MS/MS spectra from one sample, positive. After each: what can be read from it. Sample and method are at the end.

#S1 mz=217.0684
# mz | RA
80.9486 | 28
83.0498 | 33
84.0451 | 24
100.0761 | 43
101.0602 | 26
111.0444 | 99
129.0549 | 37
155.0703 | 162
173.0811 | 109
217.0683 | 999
Ion formula probably C7H14NaO6+. This scan alone may not settle the call. Observed at 1.1 min.

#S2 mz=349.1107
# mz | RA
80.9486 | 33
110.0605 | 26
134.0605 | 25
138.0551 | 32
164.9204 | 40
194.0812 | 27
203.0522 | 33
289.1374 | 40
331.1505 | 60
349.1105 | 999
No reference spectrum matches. No confident formula. Precursor loses C6H10O4 to 203.0522. Observed at 1.1 min.

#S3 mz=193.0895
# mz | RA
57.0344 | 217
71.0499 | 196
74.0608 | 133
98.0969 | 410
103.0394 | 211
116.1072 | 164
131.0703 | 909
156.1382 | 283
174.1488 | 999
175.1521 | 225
Ion C8H17O3S+, likely [M]+ of C8H17O3S; structure open. Observed at 1.1 min.

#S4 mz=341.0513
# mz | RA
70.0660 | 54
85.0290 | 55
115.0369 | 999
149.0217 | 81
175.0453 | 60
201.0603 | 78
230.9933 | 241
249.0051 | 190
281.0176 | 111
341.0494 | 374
Ion C9H18NaO10S+, likely [M+Na]+ of C9H18O10S; structure open. This scan alone may not settle the call. Observed at 1.2 min.
Chance of each structure for C9H18O10S [M+Na]+: 0.49 O=S(=O)(O)CC1OC(OCC(O)CO)C(O)C(O)C1O; 0.09 O=S(=O)(O)CC1OC(OC(CO)CO)C(O)C(O)C1O; 0.42 not listed
Peak formulas, by exact mass: m/z 341.0494 precursor; m/z 249.0051 C6H10NaO7S+ (loss of C3H8O3); m/z 115.0369 C3H8NaO3+; m/z 85.0290 C4H5O2+

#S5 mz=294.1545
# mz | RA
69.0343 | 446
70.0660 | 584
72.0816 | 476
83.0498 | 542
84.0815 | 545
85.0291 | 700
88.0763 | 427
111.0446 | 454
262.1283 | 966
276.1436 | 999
Ion C12H24NO7+, likely [M+H]+ of C12H23NO7; structure open. Observed at 1.3 min.
Peak formulas, by exact mass: m/z 111.0446 C6H7O2+; m/z 88.0763 C4H10NO+; m/z 85.0291 C4H5O2+; m/z 84.0815 C5H10N+; m/z 83.0498 C5H7O+; m/z 72.0816 C4H10N+; m/z 70.0660 C4H8N+; m/z 69.0343 C4H5O+

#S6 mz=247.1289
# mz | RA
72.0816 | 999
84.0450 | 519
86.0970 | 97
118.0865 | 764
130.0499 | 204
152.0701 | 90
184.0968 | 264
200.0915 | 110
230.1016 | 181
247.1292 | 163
[M+H]+ of C10H18N2O5; best candidate, uncertain: gamma-glutamylvaline, CC(C)C(NC(=O)CCC(N)C(=O)O)C(=O)O. Likely class: Carboxylic acids and derivatives. Observed at 1.4 min.
Chance of each structure for C10H18N2O5 [M+H]+: 0.67 gamma-glutamylvaline, CC(C)C(NC(=O)CCC(N)C(=O)O)C(=O)O; 0.04 2-amino-5-[[(1S)-1-carboxybutyl]amino]-5-oxopentanoic acid, CCCC(NC(=O)CCC(N)C(=O)O)C(=O)O; 0.29 not listed
Peak formulas, by exact mass: m/z 247.1292 precursor; m/z 130.0499 C5H8NO3+; m/z 118.0865 C5H12NO2+; m/z 86.0970 C5H12N+; m/z 84.0450 C4H6NO+; m/z 72.0816 C4H10N+

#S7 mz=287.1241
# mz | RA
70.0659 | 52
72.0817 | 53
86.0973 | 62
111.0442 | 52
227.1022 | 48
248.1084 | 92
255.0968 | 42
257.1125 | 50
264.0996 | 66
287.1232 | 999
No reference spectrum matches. No confident formula. Precursor loses C2H4O2 to 227.1022. By mass alone: 86.0973 C5H12N+, 72.0817 C4H10N+, 70.0659 C4H8N+. Observed at 1.5 min.

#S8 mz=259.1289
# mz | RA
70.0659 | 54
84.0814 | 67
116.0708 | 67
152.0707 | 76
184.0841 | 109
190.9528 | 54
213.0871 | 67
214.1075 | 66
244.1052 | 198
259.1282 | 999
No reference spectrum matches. No confident formula. Precursor loses CH3NO to 214.1075, C2H6O to 213.0871. By mass alone: 116.0708 C5H10NO2+, 84.0814 C5H10N+, 70.0659 C4H8N+. Observed at 1.6 min.

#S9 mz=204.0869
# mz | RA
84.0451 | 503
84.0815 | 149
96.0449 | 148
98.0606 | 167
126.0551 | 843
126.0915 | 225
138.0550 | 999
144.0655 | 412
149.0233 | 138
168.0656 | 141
[M+H-H2O]+ of C8H15NO6; probably N-acetylglucosamine, CC(=O)NC1C(O)OC(CO)C(O)C1O or a near isomer. Likely class: Organooxygen compounds. Observed at 1.7 min.
Chance of each structure for C8H15NO6 [M+H-H2O]+: 0.44 N-acetylglucosamine, CC(=O)NC1C(O)OC(CO)C(O)C1O; 0.05 N-Acetyl-D-Mannosamine, CC(=O)NC(C=O)C(O)C(O)C(O)CO; 0.51 not listed
Peak formulas, by exact mass: m/z 168.0656 C8H10NO3+ (loss of 2 H2O); m/z 144.0655 C6H10NO3+ (loss of C2H4O2); m/z 138.0550 C7H8NO2+ (loss of CH6O3); m/z 126.0915 C7H12NO+ (loss of CH2O4); m/z 126.0551 C6H8NO2+ (loss of C2H6O3); m/z 98.0606 C5H8NO+; m/z 96.0449 C5H6NO+; m/z 84.0815 C5H10N+; m/z 84.0451 C4H6NO+

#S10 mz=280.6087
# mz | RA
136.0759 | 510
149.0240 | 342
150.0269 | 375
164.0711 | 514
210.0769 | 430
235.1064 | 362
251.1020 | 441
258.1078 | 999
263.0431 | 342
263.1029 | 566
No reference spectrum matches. No confident formula. Observed at 1.7 min.

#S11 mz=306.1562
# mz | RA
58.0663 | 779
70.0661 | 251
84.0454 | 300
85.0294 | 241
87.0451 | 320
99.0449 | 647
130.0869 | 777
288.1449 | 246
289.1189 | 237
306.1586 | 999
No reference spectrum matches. No confident formula. Precursor loses H2O to 288.1449. By mass alone: 130.0869 C6H12NO2+, 99.0449 C5H7O2+, 87.0451 C4H7O2+, 85.0294 C4H5O2+, 84.0454 C4H6NO+, 70.0661 C4H8N+. Observed at 1.8 min.

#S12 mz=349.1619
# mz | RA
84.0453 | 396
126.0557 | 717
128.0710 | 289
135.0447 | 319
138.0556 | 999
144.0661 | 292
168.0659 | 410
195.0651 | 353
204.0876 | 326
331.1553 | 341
Ion C14H25N2O8+, likely [M+H]+ of C14H24N2O8; structure open. Observed at 1.8 min.
Peak formulas, by exact mass: m/z 204.0876 C8H14NO5+; m/z 168.0659 C8H10NO3+; m/z 144.0661 C6H10NO3+; m/z 138.0556 C7H8NO2+; m/z 135.0447 C8H7O2+; m/z 128.0710 C6H10NO2+; m/z 126.0557 C6H8NO2+; m/z 84.0453 C4H6NO+

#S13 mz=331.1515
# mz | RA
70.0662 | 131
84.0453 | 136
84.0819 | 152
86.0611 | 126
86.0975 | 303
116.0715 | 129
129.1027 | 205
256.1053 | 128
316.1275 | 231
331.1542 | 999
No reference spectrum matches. Ranked ion formulas (unconfirmed): C14H23N2O7+, score 0.89. The first would be C14H22N2O7 as [M+H]+. Under C14H23N2O7+: assigned ions: 129.1027 C6H13N2O+, 116.0715 C5H10NO2+, 86.0975 C5H12N+, 86.0611 C4H8NO+, 84.0819 C5H10N+, 84.0453 C4H6NO+, 70.0662 C4H8N+. Observed at 1.9 min.

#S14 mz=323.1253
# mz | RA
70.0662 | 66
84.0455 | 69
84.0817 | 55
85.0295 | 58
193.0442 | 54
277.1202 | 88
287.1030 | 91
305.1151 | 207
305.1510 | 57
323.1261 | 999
Ion formula probably C15H19N2O6+. Observed at 2.1 min.
Peak formulas, by exact mass: m/z 323.1261 precursor; m/z 305.1151 C15H17N2O5+ (loss of H2O); m/z 277.1202 C14H17N2O4+ (loss of CH2O2); m/z 85.0295 C4H5O2+; m/z 84.0817 C5H10N+; m/z 84.0455 C4H6NO+; m/z 70.0662 C4H8N+

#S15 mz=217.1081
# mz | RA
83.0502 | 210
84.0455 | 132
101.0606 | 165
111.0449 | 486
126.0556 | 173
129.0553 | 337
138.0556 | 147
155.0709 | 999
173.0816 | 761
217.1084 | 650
[M+H]+ of C10H16O5; a weak lead is Lactone G (AA-DEG), O=C1CCCCC(=O)OCCOCCO1 or something close to it. Observed at 2.1 min.
Chance of each structure for C10H16O5 [M+H]+: 0.40 Lactone G (AA-DEG), O=C1CCCCC(=O)OCCOCCO1; 0.60 not listed
Peak formulas, by exact mass: m/z 217.1084 precursor; m/z 173.0816 C8H13O4+ (loss of C2H4O); m/z 155.0709 C8H11O3+ (loss of C2H6O2); m/z 129.0553 C6H9O3+ (loss of C4H8O2); m/z 111.0449 C6H7O2+; m/z 101.0606 C5H9O2+; m/z 83.0502 C5H7O+

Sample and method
Source given for the study: environmental samples
Method: laboratory 12
Material: algae extract 45% in marine DOM
Extract: PPL solid-phase extraction
Study: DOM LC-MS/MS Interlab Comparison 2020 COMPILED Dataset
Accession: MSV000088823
